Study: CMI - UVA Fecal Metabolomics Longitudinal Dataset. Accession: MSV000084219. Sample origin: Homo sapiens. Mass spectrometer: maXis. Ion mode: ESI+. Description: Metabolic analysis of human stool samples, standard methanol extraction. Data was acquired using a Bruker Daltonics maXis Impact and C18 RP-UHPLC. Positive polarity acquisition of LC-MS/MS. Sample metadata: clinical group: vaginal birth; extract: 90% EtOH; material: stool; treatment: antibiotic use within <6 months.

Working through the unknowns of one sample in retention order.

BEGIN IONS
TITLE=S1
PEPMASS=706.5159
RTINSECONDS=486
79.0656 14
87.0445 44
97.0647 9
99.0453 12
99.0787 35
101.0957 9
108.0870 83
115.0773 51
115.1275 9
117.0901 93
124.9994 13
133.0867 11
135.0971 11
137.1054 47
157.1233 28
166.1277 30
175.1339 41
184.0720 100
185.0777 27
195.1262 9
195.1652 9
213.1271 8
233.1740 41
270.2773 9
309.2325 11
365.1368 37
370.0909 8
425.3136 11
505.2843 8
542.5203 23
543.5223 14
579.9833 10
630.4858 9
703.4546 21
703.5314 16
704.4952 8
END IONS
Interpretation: Fragments with one fitting formula: 101.0957 C6H13O+, 97.0647 C6H9O+. Formula: undetermined. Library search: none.

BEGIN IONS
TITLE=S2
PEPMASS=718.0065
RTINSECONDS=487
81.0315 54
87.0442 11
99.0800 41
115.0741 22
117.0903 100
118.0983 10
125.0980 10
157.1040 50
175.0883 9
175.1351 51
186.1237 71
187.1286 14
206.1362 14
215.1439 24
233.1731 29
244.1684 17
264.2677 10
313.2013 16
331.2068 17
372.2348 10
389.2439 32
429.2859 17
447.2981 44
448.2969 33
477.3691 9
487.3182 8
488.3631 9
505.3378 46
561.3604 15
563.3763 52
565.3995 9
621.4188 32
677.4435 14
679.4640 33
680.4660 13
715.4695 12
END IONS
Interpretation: Fragments with one fitting formula: 99.0800 C6H11O+, 87.0442 C4H7O2+. Formula: undetermined. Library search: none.

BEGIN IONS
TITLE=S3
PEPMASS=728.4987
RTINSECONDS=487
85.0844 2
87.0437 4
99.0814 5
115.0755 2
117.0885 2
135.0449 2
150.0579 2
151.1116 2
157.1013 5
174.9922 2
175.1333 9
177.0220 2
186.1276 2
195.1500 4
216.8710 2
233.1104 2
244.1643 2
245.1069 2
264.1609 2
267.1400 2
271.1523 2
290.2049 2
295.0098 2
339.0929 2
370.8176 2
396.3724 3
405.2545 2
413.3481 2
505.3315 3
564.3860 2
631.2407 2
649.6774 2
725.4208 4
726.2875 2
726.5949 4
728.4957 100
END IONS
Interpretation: Fragments with one fitting formula: 157.1013 C12H13+, 151.1116 C10H15O+, 115.0755 C6H11O2+, 87.0437 C4H7O2+. Formula: undetermined. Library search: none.

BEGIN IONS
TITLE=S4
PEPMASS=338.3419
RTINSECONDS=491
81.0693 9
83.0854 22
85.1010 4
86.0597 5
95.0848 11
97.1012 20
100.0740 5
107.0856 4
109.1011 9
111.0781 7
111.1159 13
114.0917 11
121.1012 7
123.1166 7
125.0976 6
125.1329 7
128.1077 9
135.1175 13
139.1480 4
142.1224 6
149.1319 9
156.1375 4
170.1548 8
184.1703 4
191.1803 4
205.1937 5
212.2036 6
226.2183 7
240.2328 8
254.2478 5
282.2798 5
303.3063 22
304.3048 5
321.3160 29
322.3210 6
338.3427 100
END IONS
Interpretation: Losses from the precursor: C4H8 to 282.2798. Ion formula C22H44NO+; adduct and structure open. Confidence 1.00.

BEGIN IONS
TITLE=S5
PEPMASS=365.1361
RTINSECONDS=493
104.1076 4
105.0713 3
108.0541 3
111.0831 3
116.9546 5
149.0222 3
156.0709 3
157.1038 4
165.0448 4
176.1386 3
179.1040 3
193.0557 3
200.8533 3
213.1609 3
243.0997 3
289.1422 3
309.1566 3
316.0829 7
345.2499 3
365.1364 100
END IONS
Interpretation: Best ion formula, uncertain: C20H22NaO5+. This ion alone may not settle the call.

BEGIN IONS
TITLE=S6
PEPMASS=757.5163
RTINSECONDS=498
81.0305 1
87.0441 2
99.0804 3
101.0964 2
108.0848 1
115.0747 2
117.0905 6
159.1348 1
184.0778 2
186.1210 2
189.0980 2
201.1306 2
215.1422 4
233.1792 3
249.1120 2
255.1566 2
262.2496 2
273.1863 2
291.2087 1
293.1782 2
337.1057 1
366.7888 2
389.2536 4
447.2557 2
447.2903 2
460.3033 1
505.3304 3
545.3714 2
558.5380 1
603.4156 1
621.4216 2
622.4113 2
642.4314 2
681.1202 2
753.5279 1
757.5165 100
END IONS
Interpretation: Fragments with one fitting formula: 117.0905 C6H13O2+, 115.0747 C6H11O2+, 101.0964 C6H13O+, 99.0804 C6H11O+, 87.0441 C4H7O2+. Formula: undetermined. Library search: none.

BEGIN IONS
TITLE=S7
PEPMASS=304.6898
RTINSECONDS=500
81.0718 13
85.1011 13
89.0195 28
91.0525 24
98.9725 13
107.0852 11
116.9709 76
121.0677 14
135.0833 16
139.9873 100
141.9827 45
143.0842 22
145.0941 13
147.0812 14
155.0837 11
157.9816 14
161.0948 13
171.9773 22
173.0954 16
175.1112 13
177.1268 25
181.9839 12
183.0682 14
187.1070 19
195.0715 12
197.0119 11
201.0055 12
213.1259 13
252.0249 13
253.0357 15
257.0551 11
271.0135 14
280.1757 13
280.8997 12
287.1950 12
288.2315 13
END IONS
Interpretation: Fragments with one fitting formula: 85.1011 C6H13+. Formula: undetermined. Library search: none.

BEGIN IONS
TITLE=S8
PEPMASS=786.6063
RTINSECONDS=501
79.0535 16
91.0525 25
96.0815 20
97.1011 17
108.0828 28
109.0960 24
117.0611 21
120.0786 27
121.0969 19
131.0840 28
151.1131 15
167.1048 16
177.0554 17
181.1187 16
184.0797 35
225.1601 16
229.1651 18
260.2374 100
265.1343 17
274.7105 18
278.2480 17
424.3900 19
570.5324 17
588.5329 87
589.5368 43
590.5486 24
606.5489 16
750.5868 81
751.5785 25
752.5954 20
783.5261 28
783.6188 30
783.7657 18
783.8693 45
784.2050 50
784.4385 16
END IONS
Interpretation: Fragments with one fitting formula: 121.0969 C4H13N2O2+, 97.1011 C7H13+. Formula: undetermined. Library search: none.

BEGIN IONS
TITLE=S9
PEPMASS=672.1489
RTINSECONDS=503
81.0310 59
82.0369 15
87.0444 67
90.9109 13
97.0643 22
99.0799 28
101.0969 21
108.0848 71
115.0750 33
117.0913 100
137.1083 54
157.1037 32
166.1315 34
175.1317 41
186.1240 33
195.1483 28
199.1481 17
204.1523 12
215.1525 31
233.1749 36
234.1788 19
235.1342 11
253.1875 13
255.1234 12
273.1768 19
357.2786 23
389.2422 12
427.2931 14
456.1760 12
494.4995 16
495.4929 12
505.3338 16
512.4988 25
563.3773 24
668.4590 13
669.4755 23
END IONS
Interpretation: Fragments with one fitting formula: 115.0750 C6H11O2+, 99.0799 C6H11O+, 97.0643 C6H9O+. Formula: undetermined. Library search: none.

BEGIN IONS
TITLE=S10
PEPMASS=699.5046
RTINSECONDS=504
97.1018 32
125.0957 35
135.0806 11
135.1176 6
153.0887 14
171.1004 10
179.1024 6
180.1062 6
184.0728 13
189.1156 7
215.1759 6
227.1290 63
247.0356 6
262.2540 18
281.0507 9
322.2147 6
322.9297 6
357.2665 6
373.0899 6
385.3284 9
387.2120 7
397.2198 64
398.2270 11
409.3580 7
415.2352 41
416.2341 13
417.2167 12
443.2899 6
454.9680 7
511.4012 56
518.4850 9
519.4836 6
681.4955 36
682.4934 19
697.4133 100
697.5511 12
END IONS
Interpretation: Best ion formula, uncertain: C39H71O10+. This scan alone may not settle the call.

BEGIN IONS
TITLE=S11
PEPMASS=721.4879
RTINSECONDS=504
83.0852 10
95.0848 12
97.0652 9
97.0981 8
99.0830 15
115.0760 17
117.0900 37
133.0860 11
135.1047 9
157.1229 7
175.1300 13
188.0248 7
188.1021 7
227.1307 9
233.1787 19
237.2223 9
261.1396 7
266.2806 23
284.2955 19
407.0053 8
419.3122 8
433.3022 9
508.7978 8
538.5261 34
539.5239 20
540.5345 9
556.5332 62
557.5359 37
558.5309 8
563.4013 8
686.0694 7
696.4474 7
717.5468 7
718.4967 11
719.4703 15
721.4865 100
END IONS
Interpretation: Best ion formula, uncertain: C39H70NaO10+. This ion alone may not settle the call. Some main peaks are unassigned, so the spectrum may be mixed.

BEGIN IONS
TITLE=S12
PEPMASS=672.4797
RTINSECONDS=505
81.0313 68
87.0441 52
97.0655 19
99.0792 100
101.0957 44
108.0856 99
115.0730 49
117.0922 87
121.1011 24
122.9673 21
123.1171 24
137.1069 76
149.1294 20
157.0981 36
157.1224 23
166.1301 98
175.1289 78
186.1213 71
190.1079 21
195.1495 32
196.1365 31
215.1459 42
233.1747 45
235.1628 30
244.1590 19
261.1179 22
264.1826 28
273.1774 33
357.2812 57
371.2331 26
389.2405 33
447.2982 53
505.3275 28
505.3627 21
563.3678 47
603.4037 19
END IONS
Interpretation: Fragments with one fitting formula: 157.1224 C9H17O2+, 137.1069 C8H13N2+, 121.1011 C9H13+, 101.0957 C6H13O+, 87.0441 C4H7O2+. Formula: undetermined. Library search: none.

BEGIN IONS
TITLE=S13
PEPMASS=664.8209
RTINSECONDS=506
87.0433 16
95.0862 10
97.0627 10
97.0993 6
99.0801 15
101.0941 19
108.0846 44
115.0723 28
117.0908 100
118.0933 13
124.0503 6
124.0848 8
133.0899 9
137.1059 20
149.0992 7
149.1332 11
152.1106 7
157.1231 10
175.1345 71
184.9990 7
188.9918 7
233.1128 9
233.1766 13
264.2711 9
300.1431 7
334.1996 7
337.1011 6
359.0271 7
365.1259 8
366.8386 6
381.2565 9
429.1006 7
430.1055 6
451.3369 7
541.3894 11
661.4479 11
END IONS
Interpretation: Fragments with one fitting formula: 124.0503 C5H6N3O+, 117.0908 C6H13O2+, 99.0801 C6H11O+. Formula: undetermined. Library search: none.

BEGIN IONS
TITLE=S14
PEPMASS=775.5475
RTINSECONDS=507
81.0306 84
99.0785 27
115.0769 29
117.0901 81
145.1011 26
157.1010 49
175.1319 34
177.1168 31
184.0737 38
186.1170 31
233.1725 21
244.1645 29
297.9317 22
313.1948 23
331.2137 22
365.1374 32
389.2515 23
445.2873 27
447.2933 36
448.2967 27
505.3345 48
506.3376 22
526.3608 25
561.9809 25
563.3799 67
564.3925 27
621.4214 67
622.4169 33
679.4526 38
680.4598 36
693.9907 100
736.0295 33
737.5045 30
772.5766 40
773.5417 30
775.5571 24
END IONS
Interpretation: Fragments with one fitting formula: 157.1010 C12H13+, 145.1011 C11H13+. Formula: undetermined. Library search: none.

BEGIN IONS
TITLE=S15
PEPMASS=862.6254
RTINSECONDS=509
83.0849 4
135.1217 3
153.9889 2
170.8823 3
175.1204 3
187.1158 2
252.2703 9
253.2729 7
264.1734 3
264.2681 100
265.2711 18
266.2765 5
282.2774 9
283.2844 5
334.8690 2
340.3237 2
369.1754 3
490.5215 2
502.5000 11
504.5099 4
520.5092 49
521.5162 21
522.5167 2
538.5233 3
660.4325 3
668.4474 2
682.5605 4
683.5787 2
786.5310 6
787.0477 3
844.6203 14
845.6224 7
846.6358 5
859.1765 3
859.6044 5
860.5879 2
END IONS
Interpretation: Tentatively the lipid Hex2Cer 34:1;O2 (C46H87NO13, [M+H]+). Confidence 0.68.

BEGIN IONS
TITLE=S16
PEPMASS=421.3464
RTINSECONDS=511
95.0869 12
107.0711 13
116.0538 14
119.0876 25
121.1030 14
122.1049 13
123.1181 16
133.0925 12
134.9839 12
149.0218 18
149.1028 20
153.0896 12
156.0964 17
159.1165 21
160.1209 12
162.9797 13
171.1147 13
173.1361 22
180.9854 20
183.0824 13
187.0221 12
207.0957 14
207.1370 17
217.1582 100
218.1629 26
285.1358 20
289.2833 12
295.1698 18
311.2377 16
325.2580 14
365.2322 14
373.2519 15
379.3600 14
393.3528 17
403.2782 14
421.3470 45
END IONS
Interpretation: Best ion formula, uncertain: C30H45O+. Some main peaks are unassigned, so the spectrum may be mixed.
